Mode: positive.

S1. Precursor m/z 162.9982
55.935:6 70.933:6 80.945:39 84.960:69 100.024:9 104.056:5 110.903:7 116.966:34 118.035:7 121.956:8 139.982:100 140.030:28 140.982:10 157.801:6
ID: Reads as inorganic or metal-containing ion. Observed at 551 s.

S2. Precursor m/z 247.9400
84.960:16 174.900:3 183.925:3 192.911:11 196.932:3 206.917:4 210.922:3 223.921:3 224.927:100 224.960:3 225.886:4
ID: Reads as inorganic or metal-containing ion. Observed at 16 s.

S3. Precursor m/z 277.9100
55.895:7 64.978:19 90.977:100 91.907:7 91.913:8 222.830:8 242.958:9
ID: Reads as inorganic or metal-containing ion. Observed at 351 s.

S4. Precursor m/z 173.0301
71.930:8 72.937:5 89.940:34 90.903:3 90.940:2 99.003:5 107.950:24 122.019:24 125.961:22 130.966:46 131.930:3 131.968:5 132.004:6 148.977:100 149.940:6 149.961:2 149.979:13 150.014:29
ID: Reads as inorganic or metal-containing ion. Observed at 376 s.

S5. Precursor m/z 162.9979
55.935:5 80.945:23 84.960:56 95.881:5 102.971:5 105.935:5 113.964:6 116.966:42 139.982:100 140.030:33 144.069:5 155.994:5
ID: Reads as inorganic or metal-containing ion. Observed at 519 s.

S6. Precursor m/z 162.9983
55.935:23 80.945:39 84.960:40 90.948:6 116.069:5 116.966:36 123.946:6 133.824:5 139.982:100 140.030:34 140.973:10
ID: Reads as inorganic or metal-containing ion. Observed at 428 s.

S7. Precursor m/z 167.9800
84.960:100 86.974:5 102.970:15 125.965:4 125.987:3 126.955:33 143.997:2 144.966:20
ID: Reads as inorganic or metal-containing ion. Observed at 534 s.

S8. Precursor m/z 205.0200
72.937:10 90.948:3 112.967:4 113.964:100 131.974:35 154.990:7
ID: Reads as inorganic or metal-containing ion. Observed at 374 s.

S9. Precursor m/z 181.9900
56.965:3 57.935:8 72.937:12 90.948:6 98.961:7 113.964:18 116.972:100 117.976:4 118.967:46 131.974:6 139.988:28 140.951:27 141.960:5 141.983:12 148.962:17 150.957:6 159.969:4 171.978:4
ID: Reads as inorganic or metal-containing ion. Observed at 390 s.

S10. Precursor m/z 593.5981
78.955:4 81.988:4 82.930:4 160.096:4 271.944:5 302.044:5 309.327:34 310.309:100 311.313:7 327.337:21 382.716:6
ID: [M+H]+ of C38H76N2O2; a weak lead is CCCCCCCCCCCCCCCCCC(=O)NCCNC(=O)CCCCCCCCCCCCCCCCC or something close to it. Likely class: Fatty Acyls. Observed at 254 s.
Candidates for C38H76N2O2 [M+H]+, with the chance of each: CCCCCCCCCCCCCCCCCC(=O)NCCNC(=O)CCCCCCCCCCCCCCCCC (43%); other (57%)
Peak formulas, by exact mass: 327.337 C20H43N2O+; 310.309 C20H40NO+; 309.327 C20H41N2+

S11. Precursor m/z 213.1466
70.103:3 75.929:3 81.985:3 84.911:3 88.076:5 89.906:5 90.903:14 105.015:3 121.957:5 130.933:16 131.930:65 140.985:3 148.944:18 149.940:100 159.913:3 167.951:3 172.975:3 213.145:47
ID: Reads as inorganic or metal-containing ion. Observed at 135 s.

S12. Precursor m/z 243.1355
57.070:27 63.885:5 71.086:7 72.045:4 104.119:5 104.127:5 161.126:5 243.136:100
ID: Tentative composition C14H20NaO2+. Observed at 152 s.
Peak formulas, by exact mass: 243.136 C14H20NaO2+ precursor; 71.086 C5H11+; 57.070 C4H9+

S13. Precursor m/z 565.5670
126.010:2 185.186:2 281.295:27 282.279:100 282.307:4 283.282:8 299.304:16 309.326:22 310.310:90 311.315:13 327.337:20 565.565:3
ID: [M+H]+ of C36H72N2O2; a weak lead is N-[2-(hexadecanoylamino)ethyl]octadecanamide, CCCCCCCCCCCCCCCCCC(=O)NCCNC(=O)CCCCCCCCCCCCCCC or something close to it. Likely class: Fatty Acyls. Observed at 337 s.
Candidates for C36H72N2O2 [M+H]+, with the chance of each: N-[2-(hexadecanoylamino)ethyl]octadecanamide, CCCCCCCCCCCCCCCCCC(=O)NCCNC(=O)CCCCCCCCCCCCCCC (43%); other (57%)
Peak formulas, by exact mass: 565.565 C36H73N2O2+ precursor; 327.337 C20H43N2O+; 310.310 C20H40NO+; 309.326 C20H41N2+; 282.279 C18H36NO+; 281.295 C18H37N2+

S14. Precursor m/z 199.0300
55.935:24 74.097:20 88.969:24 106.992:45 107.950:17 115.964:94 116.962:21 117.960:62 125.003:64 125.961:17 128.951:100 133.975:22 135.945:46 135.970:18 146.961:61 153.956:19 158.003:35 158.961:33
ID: Reads as inorganic or metal-containing ion. Observed at 388 s.

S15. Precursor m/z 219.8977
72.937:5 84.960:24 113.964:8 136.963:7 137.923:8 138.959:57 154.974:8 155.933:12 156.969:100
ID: Reads as inorganic or metal-containing ion. Observed at 374 s.

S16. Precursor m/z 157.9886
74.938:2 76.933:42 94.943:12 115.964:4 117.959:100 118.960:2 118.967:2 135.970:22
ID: Reads as inorganic or metal-containing ion. Observed at 356 s.

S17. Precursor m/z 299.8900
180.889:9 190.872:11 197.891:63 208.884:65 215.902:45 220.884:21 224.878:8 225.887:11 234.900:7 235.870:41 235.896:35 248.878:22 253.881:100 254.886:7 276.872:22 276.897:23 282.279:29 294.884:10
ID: Reads as inorganic or metal-containing ion. Observed at 359 s.

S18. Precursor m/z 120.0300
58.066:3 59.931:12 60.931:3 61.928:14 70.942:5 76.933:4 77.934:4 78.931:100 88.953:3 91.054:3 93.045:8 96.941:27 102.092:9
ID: Reads as inorganic or metal-containing ion. Observed at 354 s.

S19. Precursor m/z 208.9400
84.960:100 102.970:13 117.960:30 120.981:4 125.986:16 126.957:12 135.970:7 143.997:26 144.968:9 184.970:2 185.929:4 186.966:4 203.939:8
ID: Reads as inorganic or metal-containing ion. Observed at 378 s.

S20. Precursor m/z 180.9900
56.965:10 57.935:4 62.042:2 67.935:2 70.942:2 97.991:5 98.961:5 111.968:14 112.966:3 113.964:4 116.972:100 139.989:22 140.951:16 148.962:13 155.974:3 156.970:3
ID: Reads as inorganic or metal-containing ion. Observed at 26 s.

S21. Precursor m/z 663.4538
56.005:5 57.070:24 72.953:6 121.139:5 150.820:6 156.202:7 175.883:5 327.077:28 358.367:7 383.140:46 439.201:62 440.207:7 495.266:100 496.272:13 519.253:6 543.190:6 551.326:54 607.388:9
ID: Tentatively Tris(2,4-di-tert-butylphenyl)phosphate, CC(C)(C)c1ccc(OP(=O)(Oc2ccc(C(C)(C)C)cc2C(C)(C)C)Oc2ccc(C(C)(C)C)cc2C(C)(C)C)c(C(C)(C)C)c1 (C42H63O4P, [M+H]+). Likely class: Organic phosphoric acids and derivatives. Observed at 247 s.
Candidates for C42H63O4P [M+H]+, with the chance of each: Tris(2,4-di-tert-butylphenyl)phosphate, CC(C)(C)c1ccc(OP(=O)(Oc2ccc(C(C)(C)C)cc2C(C)(C)C)Oc2ccc(C(C)(C)C)cc2C(C)(C)C)c(C(C)(C)C)c1 (64%); other (36%)
Peak formulas, by exact mass: 607.388 C38H56O4P+; 551.326 C34H48O4P+; 495.266 C30H40O4P+; 383.140 C22H24O4P+; 327.077 C18H16O4P+; 57.070 C4H9+

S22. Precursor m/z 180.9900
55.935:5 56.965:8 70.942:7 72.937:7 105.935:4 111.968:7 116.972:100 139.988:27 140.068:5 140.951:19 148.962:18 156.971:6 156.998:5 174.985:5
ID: Reads as inorganic or metal-containing ion. Observed at 435 s.

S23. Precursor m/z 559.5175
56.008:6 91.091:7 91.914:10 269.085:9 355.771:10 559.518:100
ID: The ion is C34H68N2NaO2+. This ion alone may not settle the call. Observed at 222 s.

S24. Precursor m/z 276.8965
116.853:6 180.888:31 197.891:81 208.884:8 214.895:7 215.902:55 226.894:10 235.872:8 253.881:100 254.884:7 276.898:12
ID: Reads as inorganic or metal-containing ion. Observed at 548 s.

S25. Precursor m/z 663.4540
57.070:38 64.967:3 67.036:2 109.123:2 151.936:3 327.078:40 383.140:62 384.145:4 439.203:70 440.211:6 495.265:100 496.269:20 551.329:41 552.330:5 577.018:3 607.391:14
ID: Likely Tris(2,4-di-tert-butylphenyl)phosphate, CC(C)(C)c1ccc(OP(=O)(Oc2ccc(C(C)(C)C)cc2C(C)(C)C)Oc2ccc(C(C)(C)C)cc2C(C)(C)C)c(C(C)(C)C)c1 or a close isomer (C42H63O4P, [M+H]+). Observed at 187 s.
Candidates for C42H63O4P [M+H]+, with the chance of each: Tris(2,4-di-tert-butylphenyl)phosphate, CC(C)(C)c1ccc(OP(=O)(Oc2ccc(C(C)(C)C)cc2C(C)(C)C)Oc2ccc(C(C)(C)C)cc2C(C)(C)C)c(C(C)(C)C)c1 (40%); other (60%)
Peak formulas, by exact mass: 607.391 C38H56O4P+; 551.329 C34H48O4P+; 495.265 C30H40O4P+; 439.203 C26H32O4P+; 383.140 C22H24O4P+; 327.078 C18H16O4P+; 57.070 C4H9+

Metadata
Mass spectrometer: Q Exactive
Sample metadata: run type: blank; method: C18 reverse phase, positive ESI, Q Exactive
Dataset: ABX 3D Mouse Plates 17-21
